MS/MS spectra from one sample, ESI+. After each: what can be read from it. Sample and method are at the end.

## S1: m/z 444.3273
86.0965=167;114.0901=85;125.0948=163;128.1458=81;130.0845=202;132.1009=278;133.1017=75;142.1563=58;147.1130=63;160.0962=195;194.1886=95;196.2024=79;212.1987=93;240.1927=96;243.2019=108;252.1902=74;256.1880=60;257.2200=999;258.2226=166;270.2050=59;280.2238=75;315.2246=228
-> Fragments with one fitting formula: 86.0965 C5H12N+. RT 261 s.

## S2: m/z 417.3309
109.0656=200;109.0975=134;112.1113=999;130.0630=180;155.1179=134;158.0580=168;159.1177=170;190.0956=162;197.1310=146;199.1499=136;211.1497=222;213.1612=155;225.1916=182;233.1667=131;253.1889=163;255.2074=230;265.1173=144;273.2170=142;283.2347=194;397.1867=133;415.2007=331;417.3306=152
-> Fragments with one fitting formula: 155.1179 C8H15N2O+, 112.1113 C7H14N+. RT 267 s.

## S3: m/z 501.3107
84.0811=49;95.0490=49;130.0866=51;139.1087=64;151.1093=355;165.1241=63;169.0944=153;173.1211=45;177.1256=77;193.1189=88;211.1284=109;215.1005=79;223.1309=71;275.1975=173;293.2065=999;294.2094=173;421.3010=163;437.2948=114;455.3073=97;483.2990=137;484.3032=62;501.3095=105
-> Losses from the precursor: H2O to 483.2990, CH2O2 + H2O to 437.2948. Fragments with one fitting formula: 130.0866 C6H12NO2+. RT 269 s.

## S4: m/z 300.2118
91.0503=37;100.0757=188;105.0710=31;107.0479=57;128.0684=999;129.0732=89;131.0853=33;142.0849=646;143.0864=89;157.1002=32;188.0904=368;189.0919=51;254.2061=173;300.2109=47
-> Losses from the precursor: CH2O2 to 254.2061. Fragments with one fitting formula: 100.0757 C5H10NO+. RT 270 s.

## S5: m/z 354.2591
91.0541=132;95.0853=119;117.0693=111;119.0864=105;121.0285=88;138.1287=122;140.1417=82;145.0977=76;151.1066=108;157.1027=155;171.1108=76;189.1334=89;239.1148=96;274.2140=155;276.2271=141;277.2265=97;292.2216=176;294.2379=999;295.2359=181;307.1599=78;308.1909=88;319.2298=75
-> Losses from the precursor: C2H4O2 to 294.2379. Fragments with one fitting formula: 117.0693 C9H9+, 95.0853 C7H11+, 91.0541 C7H7+. RT 273 s.

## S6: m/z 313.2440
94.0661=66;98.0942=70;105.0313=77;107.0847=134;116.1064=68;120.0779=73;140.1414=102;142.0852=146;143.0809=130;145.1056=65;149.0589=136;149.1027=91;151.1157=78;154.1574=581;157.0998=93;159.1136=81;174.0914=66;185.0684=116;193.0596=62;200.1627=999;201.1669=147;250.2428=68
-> Fragments with one fitting formula: 107.0847 C8H11+. RT 275 s.

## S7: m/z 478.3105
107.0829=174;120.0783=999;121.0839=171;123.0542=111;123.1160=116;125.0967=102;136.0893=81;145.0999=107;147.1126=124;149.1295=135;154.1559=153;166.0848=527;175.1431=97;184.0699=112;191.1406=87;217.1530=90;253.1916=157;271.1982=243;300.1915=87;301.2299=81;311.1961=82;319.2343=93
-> Fragments with one fitting formula: 147.1126 C6H15N2O2+, 125.0967 C8H13O+, 123.1160 C9H15+. RT 276 s.

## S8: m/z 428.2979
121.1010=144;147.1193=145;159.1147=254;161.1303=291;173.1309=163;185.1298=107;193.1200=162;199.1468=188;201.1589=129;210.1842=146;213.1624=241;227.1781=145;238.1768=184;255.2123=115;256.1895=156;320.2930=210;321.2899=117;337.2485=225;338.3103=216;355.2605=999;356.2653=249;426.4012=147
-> Fragments with one fitting formula: 121.1010 C9H13+. RT 288 s.

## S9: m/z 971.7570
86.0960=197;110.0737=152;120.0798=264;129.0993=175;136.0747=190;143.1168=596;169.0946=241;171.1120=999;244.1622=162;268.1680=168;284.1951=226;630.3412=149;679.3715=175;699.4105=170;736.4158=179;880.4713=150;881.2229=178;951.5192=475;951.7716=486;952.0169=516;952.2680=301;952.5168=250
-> Fragments with one fitting formula: 120.0798 C8H10N+, 86.0960 C5H12N+. RT 292 s.

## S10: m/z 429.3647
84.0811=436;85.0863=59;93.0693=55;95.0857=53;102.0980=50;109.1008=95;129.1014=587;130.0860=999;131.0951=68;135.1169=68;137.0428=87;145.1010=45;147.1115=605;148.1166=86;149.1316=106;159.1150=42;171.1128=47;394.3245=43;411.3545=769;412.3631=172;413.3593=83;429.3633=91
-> Losses from the precursor: H2O to 411.3545. Fragments with one fitting formula: 149.1316 C11H17+, 135.1169 C10H15+, 109.1008 C8H13+, 95.0857 C7H11+, 93.0693 C7H9+, 84.0811 C5H10N+. RT 330 s.

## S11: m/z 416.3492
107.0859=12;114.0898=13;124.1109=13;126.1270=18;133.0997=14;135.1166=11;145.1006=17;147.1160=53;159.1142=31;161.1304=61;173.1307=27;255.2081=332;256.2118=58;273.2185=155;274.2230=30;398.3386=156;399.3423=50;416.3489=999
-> Losses from the precursor: H2O to 398.3386. Fragments with one fitting formula: 147.1160 C11H15+, 145.1006 C11H13+, 126.1270 C8H16N+. RT 333 s.

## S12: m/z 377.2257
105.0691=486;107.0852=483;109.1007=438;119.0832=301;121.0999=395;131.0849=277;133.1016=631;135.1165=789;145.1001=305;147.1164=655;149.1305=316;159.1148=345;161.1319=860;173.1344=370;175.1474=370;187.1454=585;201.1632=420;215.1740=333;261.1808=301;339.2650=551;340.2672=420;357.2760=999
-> Losses from the precursor: C6H10O5 to 215.1740. Fragments with one fitting formula: 161.1319 C12H17+, 147.1164 C11H15+, 135.1165 C10H15+, 133.1016 C10H13+, 131.0849 C10H11+, 109.1007 C8H13+, 107.0852 C8H11+, 105.0691 C8H9+. RT 338 s.

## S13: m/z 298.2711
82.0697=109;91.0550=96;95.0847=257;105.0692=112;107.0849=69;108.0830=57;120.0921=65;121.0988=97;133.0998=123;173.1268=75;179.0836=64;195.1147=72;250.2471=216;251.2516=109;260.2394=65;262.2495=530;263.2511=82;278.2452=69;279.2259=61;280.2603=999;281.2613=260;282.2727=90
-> Losses from the precursor: H2O to 280.2603, 2 H2O to 262.2495. Fragments with one fitting formula: 95.0847 C7H11+. RT 340 s.

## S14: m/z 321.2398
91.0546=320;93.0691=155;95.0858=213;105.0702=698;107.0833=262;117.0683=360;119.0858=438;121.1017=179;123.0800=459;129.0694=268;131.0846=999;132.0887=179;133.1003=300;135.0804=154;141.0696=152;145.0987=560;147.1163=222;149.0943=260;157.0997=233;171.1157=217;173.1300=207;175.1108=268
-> Ion C20H33O3+, likely [M+H]+ of C20H32O3; structure open. RT 344 s.
Assigned peaks: 175.1108 = C12H15O+ (C8H18O2 lost); 171.1157 = C13H15+ (C7H18O3 lost); 147.1163 = C11H15+ (C9H18O3 lost); 141.0696 = C11H9+ (C9H24O3 lost); 135.0804 = C9H11O+ (C11H22O2 lost); 133.1003 = C10H13+ (C10H20O3 lost); 131.0846 = C10H11+ (C10H22O3 lost); 129.0694 = C10H9+ (C10H24O3 lost); 123.0800 = C8H11O+ (C12H22O2 lost); 121.1017 = C9H13+; 119.0858 = C9H11+; 105.0702 = C8H9+; 95.0858 = C7H11+; 93.0691 = C7H9+; 91.0546 = C7H7+

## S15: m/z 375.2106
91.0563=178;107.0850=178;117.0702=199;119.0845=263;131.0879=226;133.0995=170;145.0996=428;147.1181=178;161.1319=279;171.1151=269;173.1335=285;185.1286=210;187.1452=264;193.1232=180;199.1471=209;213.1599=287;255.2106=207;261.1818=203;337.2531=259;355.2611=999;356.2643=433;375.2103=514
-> Fragments with one fitting formula: 161.1319 C12H17+, 117.0702 C9H9+, 107.0850 C8H11+. RT 346 s.

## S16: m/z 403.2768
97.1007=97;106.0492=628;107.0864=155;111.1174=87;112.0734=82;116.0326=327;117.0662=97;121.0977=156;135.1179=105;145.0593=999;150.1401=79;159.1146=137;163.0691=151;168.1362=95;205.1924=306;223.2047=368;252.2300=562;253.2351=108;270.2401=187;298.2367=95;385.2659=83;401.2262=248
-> Fragments with one fitting formula: 111.1174 C8H15+, 106.0492 C3H8NO3+, 97.1007 C7H13+. RT 352 s.

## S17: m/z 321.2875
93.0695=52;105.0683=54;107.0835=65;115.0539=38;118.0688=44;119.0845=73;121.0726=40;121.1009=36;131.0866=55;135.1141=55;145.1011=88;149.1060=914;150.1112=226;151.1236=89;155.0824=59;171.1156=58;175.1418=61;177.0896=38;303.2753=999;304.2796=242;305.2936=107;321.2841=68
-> Fragments with one fitting formula: 119.0845 C9H11+, 93.0695 C7H9+. RT 353 s.

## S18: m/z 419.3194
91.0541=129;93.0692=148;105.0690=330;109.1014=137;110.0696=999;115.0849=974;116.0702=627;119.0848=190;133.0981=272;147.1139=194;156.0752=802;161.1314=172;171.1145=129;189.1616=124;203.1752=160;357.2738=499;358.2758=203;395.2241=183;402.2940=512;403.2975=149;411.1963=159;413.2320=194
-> Losses from the precursor: NH3 to 402.2940. Fragments with one fitting formula: 161.1314 C12H17+, 119.0848 C9H11+, 116.0702 C5H10NO2+, 109.1014 C8H13+, 105.0690 C8H9+, 93.0692 C7H9+, 91.0541 C7H7+. RT 358 s.

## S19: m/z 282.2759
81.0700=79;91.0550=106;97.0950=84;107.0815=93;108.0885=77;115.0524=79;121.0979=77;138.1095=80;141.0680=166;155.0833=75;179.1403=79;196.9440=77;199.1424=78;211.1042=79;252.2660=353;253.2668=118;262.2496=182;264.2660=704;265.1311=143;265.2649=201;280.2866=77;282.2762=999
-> Losses from the precursor: H2O to 264.2660, CH2O to 252.2660. Fragments with one fitting formula: 81.0700 C6H9+. RT 362 s.

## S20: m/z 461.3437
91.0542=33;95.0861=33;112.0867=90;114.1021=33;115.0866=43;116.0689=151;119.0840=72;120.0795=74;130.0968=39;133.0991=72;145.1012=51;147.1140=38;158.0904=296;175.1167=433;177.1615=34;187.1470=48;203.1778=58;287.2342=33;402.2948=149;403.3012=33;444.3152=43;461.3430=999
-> Fragments with one fitting formula: 145.1012 C11H13+, 130.0968 C5H12N3O+, 115.0866 C5H11N2O+, 114.1021 C5H12N3+, 112.0867 C5H10N3+, 95.0861 C7H11+, 91.0542 C7H7+. RT 365 s.

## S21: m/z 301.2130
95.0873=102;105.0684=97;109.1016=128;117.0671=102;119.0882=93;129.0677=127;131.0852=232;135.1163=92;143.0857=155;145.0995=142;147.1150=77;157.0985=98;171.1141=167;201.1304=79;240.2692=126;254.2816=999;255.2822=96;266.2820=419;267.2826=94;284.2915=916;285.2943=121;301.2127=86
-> The ion is C18H30NaO2+. This ion alone may not settle the call. Much of the strong signal is not assigned to this ion. RT 369 s.

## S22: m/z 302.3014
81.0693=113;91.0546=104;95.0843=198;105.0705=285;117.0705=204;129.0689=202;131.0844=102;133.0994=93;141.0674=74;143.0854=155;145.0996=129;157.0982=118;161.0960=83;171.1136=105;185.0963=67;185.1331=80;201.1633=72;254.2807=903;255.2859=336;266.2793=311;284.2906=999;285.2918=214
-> Losses from the precursor: H2O to 284.2906, 2 H2O to 266.2793. Fragments with one fitting formula: 91.0546 C7H7+, 81.0693 C6H9+. RT 370 s.

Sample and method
Sample origin: Mus musculus
Acquired on: impact
Study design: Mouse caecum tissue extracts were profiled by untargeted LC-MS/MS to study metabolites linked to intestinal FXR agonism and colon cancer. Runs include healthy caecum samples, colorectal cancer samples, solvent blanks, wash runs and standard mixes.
Sample: extract: methanol-water (1:1); health: healthy; method: C18 RP-UHPLC, Bruker Maxis Impact, positive ESI; material: caecum tissue
Study: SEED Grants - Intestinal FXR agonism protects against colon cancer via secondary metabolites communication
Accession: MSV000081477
